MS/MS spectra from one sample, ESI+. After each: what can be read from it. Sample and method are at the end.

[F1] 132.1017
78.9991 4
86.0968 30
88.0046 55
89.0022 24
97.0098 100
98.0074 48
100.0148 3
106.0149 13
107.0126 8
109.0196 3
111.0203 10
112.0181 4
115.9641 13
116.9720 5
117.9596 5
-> Composition C6H14NO2+; not identified further. Some main peaks are unassigned, so the spectrum may be mixed. The spectrum may be mixed. Eluted at 836 s. Collision energy 30.

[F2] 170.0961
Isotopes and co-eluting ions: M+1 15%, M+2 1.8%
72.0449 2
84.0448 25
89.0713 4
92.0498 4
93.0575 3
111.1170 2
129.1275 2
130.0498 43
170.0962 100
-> Tentative composition C12H12N+. Eluted at 837 s. Collision energy 30.

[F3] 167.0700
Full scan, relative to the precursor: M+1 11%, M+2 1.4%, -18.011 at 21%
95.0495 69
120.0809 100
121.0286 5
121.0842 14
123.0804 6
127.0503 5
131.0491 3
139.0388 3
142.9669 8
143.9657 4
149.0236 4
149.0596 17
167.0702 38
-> Neutral losses: H2O to 149.0596. Fragments with one fitting formula: 127.0503 C5H7N2O2+, 123.0804 C8H11O+, 95.0495 C6H7O+. Eluted at 837 s. Collision energy 30.

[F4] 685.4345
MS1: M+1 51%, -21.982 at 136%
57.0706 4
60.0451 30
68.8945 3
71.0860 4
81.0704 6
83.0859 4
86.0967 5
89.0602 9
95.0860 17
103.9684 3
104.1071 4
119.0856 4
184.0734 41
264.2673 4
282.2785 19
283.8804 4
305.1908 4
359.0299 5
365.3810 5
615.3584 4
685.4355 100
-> Fragments with one fitting formula: 119.0856 C9H11+, 104.1071 C5H14NO+, 95.0860 C7H11+, 89.0602 C4H9O2+, 86.0967 C5H12N+, 83.0859 C6H11+, 81.0704 C6H9+, 71.0860 C5H11+, 60.0451 C2H6NO+. Possible markers: 89.0602 (polyethylene glycol unit). Eluted at 838 s. Collision energy 30.

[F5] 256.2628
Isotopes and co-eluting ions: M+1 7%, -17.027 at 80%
57.0706 19 C4H9+
67.0548 4 C5H7+
69.0706 7 C5H9+
71.0862 11 C5H11+
81.0704 6 C6H9+
83.0858 7 C6H11+
85.1016 7 C6H13+
88.0762 7 C4H10NO+
95.0859 9 C7H11+
97.1015 5 C7H13+
102.0917 5 C5H12NO+
107.0859 5 C8H11+
109.1013 5 C8H13+
121.1016 3 C9H13+
135.0807 3
140.0676 13
166.9848 2
175.9845 4
190.0007 19
191.9965 7
240.0961 4
256.2632 100 C16H34NO+ (precursor)
-> Composition C16H34NO+; not identified further. Class: Fatty Acyls. Estimated probability 1.00. Eluted at 839 s. Collision energy 30.

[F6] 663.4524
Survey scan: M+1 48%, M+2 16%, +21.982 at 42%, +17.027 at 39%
55.0302 4
57.0707 5 C4H9+ (*C(C)(C)C)
184.0732 14
383.1404 6 C22H24O4P+
439.2029 35 C26H32O4P+
440.2060 5
495.2657 100 C30H40O4P+
496.2690 18
551.3281 21 C34H48O4P+
552.3311 3
-> [M+H]+ of C42H63O4P, probably Tris(2,4-di-tert-butylphenyl)phosphate, CC(C)(C)c1ccc(OP(=O)(Oc2ccc(C(C)(C)C)cc2C(C)(C)C)Oc2ccc(C(C)(C)C)cc2C(C)(C)C)c(C(C)(C)C)c1. Class: Organic phosphoric acids and derivatives. Estimated probability 0.82. Eluted at 839 s. Collision energy 30.
Candidates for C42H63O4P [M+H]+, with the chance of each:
  Tris(2,4-di-tert-butylphenyl)phosphate, CC(C)(C)c1ccc(OP(=O)(Oc2ccc(C(C)(C)C)cc2C(C)(C)C)Oc2ccc(C(C)(C)C)cc2C(C)(C)C)c(C(C)(C)C)c1: 0.82
  none of these: 0.18

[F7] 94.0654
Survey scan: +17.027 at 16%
53.0393 6 C4H5+ loss of C2H3N
53.9983 6
54.0346 25 C3H4N+ loss of C3H4
55.0550 2 C4H7+ loss of C2HN
65.0393 1
67.0296 1
67.0548 9 C5H7+ loss of HCN
71.0296 4
80.0349 3
91.0546 9
92.0578 1
94.0655 100 C6H8N+ (precursor)
-> Tentative composition C6H8N+. Estimated probability 0.52. Eluted at 839 s. Collision energy 30.

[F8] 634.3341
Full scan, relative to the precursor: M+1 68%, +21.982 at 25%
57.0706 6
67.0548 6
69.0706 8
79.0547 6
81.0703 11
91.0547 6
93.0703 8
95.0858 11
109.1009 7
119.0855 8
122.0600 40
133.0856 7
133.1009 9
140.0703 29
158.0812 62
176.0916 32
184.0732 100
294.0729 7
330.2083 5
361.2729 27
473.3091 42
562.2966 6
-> Fragments with one fitting formula: 158.0812 C7H12NO3+, 133.1009 C10H13+, 122.0600 C7H8NO+, 119.0855 C9H11+, 109.1009 C8H13+, 95.0858 C7H11+, 93.0703 C7H9+, 91.0547 C7H7+, 81.0703 C6H9+, 79.0547 C6H7+, 67.0548 C5H7+. Eluted at 839 s. Collision energy 30.

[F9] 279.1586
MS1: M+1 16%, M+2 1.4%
57.0706 29 C4H9+
149.0232 100 C8H5O3+
150.0266 5
-> Tentatively Dibutyl phthalate, CCCCOC(=O)c1ccccc1C(=O)OCCCC or a related isomer (C16H22O4, [M+H]+). Class: Benzene and substituted derivatives. Estimated probability 0.55. Eluted at 840 s. Collision energy 30.
Candidates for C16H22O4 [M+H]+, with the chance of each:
  Dibutyl phthalate, CCCCOC(=O)c1ccccc1C(=O)OCCCC: 0.55
  Diisobutyl phthalate, CC(C)COC(=O)c1ccccc1C(=O)OCC(C)C: 0.11
  none of these: 0.34

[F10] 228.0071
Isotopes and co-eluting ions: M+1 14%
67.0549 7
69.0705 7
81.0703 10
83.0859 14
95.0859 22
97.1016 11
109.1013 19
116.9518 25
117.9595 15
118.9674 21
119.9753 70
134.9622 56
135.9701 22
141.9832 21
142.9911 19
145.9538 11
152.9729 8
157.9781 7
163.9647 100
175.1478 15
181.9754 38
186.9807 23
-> Reads as inorganic or metal-containing ion. Estimated probability 0.80. Eluted at 841 s. Collision energy 30.

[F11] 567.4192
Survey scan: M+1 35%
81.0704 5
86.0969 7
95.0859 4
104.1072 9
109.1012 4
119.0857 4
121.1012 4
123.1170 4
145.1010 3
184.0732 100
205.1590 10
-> Fragments with one fitting formula: 104.1072 C5H14NO+, 86.0969 C5H12N+. Eluted at 841 s. Collision energy 30.

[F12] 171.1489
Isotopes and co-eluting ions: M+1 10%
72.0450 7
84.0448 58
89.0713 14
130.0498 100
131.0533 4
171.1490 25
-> Tentative composition C9H19N2O+. Some main peaks are unassigned, so the spectrum may be mixed. Eluted at 841 s. Collision energy 30.

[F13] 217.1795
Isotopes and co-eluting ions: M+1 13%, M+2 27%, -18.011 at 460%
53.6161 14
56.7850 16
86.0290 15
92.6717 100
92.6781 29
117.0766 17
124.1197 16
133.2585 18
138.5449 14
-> Tentative composition C12H25O3+. Some main peaks are unassigned, so the spectrum may be mixed. Eluted at 842 s. Collision energy 30.

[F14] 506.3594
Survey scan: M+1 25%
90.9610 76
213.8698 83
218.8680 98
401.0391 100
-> Tentative composition C26H53NO6P+. Some main peaks are unassigned, so the spectrum may be mixed. Eluted at 842 s. Collision energy 30.

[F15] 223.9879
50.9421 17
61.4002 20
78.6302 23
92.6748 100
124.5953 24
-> Reads as inorganic or metal-containing ion. A better scan would help confirm this. Estimated probability 0.78. Eluted at 843 s. Collision energy 30.

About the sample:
Species: Mus musculus
MS platform: Thermo Q Exactive Orbitrap
Strain: C57BL/6
Treatment: unilateral ischemia-reperfusion (UIR)
Method: positive mode
Time: day 21 after surgery
Material: kidney
Sample: fg-4592(10 mg/kg): 10
Project: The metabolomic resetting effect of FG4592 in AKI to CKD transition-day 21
